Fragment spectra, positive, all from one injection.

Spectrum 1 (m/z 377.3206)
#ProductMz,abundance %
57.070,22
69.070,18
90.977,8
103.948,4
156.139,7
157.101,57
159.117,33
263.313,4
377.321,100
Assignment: Ion formula probably C28H41+. Elutes at 10.0 min.
Assigned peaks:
57.070 C4H9+
69.070 C5H9+
157.101 C12H13+
159.117 C12H15+
377.321 C28H41+ (precursor)
Chance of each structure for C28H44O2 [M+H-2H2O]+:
CC(C)C(C)C=CC(C)C1CCC2C3=CC=C4CC(O)C(O)CC4(C)C3CCC21C 5%
CC1=C(C=CC2=CCCC3(C)C2CCC3C(C)C=CC(C)C(C)C)CC(O)CC1O 5%
not listed 90%

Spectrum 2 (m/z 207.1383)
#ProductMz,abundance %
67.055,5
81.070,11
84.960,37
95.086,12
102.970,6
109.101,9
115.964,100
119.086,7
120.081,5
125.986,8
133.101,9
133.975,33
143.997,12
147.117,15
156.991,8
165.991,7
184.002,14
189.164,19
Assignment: Ion formula probably C13H19O2+. Some main peaks are unassigned, so the spectrum may be mixed. Elutes at 8.4 min.

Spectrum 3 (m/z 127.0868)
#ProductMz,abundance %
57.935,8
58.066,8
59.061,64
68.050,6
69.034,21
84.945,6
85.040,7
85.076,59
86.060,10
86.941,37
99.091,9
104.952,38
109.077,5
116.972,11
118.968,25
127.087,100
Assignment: Likely formula C6H10N2O ([M+H]+, ion C6H11N2O+). Elutes at 9.9 min.
Assigned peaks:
58.066 C3H8N+ (loss of C3H3NO)
59.061 C2H7N2+ (loss of C4H4O)
68.050 C4H6N+ (loss of C2H5NO)
69.034 C4H5O+ (loss of C2H6N2)
85.040 C3H5N2O+ (loss of C3H6)
85.076 C4H9N2+ (loss of C2H2O)
86.060 C4H8NO+ (loss of C2H3N)
99.091 C5H11N2+ (loss of CO)
109.077 C6H9N2+ (loss of H2O)
127.087 C6H11N2O+ (precursor)
Chance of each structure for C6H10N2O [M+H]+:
2,4-dimethyl-4,5-dihydro-1H-pyrimidin-6-one, CC1=NC(C)CC(=O)N1 45%
2-methyl-1,4,5,6-tetrahydro-1,3-diazepin-7-one, CC1=NCCCC(=O)N1 6%
not listed 49%

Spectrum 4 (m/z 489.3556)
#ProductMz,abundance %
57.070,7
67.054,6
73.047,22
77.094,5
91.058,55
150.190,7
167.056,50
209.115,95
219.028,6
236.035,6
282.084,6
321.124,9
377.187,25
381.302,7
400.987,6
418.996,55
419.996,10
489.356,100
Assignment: By mass alone: 67.054 C5H7+, 57.070 C4H9+. Elutes at 9.0 min.

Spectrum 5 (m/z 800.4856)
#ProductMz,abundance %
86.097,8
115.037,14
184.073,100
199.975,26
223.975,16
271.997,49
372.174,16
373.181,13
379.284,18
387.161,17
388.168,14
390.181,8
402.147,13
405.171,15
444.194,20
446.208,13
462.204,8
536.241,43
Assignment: By mass alone: 86.097 C5H12N+. Elutes at 8.5 min.

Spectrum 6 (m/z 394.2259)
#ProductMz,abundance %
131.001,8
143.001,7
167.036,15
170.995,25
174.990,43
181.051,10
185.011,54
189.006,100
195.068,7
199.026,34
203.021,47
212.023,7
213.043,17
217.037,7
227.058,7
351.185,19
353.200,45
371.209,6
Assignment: Candidate ion formulas, none certain: C18H36NO6S+ (83% of fragment height). Elutes at 9.0 min.

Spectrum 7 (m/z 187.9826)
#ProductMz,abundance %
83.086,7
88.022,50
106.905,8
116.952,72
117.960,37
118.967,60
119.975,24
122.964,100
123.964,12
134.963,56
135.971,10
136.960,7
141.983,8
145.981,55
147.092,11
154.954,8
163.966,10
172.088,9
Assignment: Likely inorganic or metal-containing ion. Elutes at 11.5 min.

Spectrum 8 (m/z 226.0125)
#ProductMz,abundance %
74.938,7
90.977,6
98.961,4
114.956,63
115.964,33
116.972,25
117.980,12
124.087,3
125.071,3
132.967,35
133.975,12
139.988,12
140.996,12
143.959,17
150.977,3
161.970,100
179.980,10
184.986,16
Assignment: Likely inorganic or metal-containing ion. Elutes at 11.9 min.

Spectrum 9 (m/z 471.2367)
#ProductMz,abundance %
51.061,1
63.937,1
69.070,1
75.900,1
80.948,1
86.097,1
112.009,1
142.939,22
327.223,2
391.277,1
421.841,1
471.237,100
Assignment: By mass alone: 86.097 C5H12N+, 69.070 C5H9+. Elutes at 8.6 min.

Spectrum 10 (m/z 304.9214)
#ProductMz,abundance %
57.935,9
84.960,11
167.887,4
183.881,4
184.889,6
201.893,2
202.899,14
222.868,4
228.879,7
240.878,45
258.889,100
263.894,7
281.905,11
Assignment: Likely inorganic or metal-containing ion. Elutes at 11.9 min.

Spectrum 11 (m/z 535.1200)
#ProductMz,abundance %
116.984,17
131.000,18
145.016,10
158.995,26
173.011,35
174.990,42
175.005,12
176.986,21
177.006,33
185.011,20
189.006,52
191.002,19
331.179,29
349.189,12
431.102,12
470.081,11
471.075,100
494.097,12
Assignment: Not annotated. Elutes at 8.7 min.

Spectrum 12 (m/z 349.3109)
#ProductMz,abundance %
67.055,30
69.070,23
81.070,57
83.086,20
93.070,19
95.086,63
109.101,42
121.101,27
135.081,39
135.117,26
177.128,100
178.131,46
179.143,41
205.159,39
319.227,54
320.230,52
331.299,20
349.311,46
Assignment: Ion formula probably C23H41O2+. Elutes at 8.8 min.
Assigned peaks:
67.055 C5H7+
69.070 C5H9+
81.070 C6H9+
83.086 C6H11+
93.070 C7H9+
95.086 C7H11+
109.101 C8H13+
121.101 C9H13+
135.081 C9H11O+
135.117 C10H15+
177.128 C12H17O+
179.143 C12H19O+
205.159 C14H21O+
331.299 C23H39O+ (loss of H2O)
349.311 C23H41O2+ (precursor)

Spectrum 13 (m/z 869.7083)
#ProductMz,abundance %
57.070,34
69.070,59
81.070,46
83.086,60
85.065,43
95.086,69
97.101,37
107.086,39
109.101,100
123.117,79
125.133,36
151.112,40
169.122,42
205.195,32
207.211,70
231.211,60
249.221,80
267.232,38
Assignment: By mass alone: 151.112 C10H15O+, 125.133 C9H17+, 123.117 C9H15+, 109.101 C8H13+, 107.086 C8H11+, 97.101 C7H13+, 95.086 C7H11+, 85.065 C5H9O+, 83.086 C6H11+, 81.070 C6H9+, 69.070 C5H9+, 57.070 C4H9+. Elutes at 8.8 min.

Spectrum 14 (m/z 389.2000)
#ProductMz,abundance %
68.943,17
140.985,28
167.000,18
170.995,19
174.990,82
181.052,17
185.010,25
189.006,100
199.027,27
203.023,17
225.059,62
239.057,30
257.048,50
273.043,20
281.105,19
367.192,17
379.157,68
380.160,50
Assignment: Not annotated. Elutes at 8.8 min.

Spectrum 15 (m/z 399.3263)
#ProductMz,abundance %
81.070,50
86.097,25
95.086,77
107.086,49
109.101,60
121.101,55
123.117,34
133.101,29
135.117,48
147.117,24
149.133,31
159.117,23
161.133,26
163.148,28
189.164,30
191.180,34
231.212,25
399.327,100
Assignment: By mass alone: 163.148 C12H19+, 161.133 C12H17+, 159.117 C12H15+, 149.133 C11H17+, 147.117 C11H15+, 135.117 C10H15+, 133.101 C10H13+, 123.117 C9H15+, 121.101 C9H13+, 109.101 C8H13+, 107.086 C8H11+, 95.086 C7H11+, 86.097 C5H12N+, 81.070 C6H9+. Elutes at 8.7 min.

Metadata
Species: Escherichia coli
MS platform: Q Exactive
Preparation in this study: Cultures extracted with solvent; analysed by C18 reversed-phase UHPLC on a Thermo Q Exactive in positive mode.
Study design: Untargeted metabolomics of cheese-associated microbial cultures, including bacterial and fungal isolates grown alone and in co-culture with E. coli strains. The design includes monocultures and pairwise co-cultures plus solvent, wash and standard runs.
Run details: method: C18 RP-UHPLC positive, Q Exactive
Title: cheese cultures - Jan 2018
